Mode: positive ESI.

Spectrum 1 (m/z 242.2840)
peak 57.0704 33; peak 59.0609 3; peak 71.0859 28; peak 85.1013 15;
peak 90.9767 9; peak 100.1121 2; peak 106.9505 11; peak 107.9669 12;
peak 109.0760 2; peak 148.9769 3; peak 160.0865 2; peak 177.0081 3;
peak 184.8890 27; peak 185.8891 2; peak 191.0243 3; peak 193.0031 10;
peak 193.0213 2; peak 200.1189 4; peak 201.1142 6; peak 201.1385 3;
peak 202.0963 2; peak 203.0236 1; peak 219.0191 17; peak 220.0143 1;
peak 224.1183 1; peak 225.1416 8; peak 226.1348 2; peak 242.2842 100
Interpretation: Ion formula C16H36N+; adduct and structure open. Retention time: 7.7 min.

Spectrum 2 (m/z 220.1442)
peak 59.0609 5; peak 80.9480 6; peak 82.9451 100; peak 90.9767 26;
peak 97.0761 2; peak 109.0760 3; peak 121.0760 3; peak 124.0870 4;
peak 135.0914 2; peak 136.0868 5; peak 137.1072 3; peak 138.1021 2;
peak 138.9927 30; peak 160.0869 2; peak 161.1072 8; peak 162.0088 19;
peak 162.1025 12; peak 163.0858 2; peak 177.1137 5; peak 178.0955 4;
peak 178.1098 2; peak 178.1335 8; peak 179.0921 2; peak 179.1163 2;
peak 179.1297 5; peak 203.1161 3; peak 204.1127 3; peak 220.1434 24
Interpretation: Ion formula probably C12H18N3O+. Another ion of the same compound would help confirm this. Some main peaks are unassigned, so the spectrum may be mixed. Retention time: 7.7 min.

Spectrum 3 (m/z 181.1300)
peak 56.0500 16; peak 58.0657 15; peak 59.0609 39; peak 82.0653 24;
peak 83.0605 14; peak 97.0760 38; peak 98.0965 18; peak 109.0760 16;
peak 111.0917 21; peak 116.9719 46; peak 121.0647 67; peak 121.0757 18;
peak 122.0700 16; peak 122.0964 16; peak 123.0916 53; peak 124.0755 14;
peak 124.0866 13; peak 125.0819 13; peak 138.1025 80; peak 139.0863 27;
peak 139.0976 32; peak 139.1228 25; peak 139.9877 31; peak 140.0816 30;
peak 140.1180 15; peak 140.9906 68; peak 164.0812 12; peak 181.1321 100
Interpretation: Fragments with one fitting formula: 140.1180 C7H14N3+, 139.1228 C8H15N2+, 139.0976 C6H11N4+, 125.0819 C5H9N4+, 124.0866 C6H10N3+, 121.0757 C7H9N2+, 98.0965 C6H12N+, 59.0609 C2H7N2+, 58.0657 C3H8N+, 56.0500 C3H6N+. Retention time: 7.7 min.

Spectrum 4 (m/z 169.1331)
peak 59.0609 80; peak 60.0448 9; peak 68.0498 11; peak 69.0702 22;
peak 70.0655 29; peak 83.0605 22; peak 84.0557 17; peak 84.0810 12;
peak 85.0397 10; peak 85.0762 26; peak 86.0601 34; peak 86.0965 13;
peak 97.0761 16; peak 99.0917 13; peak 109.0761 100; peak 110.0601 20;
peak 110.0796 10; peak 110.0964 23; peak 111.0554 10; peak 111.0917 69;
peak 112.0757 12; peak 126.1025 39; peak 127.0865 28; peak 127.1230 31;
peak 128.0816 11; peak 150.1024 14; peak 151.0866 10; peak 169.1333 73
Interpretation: Likely formula C9H16N2O ([M+H]+, ion C9H17N2O+). Estimated probability 0.81. Retention time: 7.7 min.
Fragment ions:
169.1333: C9H17N2O+ (precursor)
127.1230: C7H15N2+
127.0865: C6H11N2O+
112.0757: C6H10NO+
111.0917: C6H11N2+
111.0554: C5H7N2O+
110.0964: C7H12N+
110.0601: C6H8NO+
109.0761: C6H9N2+
99.0917: C5H11N2+
97.0761: C5H9N2+
86.0965: C5H12N+
86.0601: C4H8NO+
85.0762: C4H9N2+
85.0397: C3H5N2O+
84.0810: C5H10N+
83.0605: C4H7N2+
70.0655: C4H8N+
69.0702: C5H9+
68.0498: C4H6N+
60.0448: C2H6NO+
59.0609: C2H7N2+

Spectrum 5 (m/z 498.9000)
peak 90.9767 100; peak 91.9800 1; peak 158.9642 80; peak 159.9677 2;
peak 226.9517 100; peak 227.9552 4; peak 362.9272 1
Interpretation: Probably not a sample metabolite as such: salt cluster ion, C7H3O10F6Na6+. Estimated probability 0.96. Retention time: 7.7 min.

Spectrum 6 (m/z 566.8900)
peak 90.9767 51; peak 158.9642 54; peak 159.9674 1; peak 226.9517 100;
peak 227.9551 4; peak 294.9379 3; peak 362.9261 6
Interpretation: Reads as inorganic or metal-containing ion. Estimated probability 0.80. Retention time: 7.7 min.

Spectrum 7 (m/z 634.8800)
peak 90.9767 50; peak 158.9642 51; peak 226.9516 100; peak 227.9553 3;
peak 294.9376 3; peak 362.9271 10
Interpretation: Reads as inorganic or metal-containing ion. Estimated probability 0.80. Retention time: 7.7 min.

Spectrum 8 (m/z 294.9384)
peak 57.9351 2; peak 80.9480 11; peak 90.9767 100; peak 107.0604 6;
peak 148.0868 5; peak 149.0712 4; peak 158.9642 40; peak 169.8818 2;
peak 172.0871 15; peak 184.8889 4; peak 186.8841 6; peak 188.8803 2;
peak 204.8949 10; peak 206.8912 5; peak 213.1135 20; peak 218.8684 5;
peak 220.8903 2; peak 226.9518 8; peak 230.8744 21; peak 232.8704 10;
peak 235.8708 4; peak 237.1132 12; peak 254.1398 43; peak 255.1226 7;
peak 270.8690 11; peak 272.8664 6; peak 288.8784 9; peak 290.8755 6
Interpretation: Reads as inorganic or metal-containing ion. Estimated probability 0.65. Retention time: 7.7 min.

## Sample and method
Acquired on: Q Exactive
Preparation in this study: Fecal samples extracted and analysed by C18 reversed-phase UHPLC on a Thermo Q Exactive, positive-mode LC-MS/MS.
Run type: standard
Material: standard mix
Data set: ONR MouseStudy
Repository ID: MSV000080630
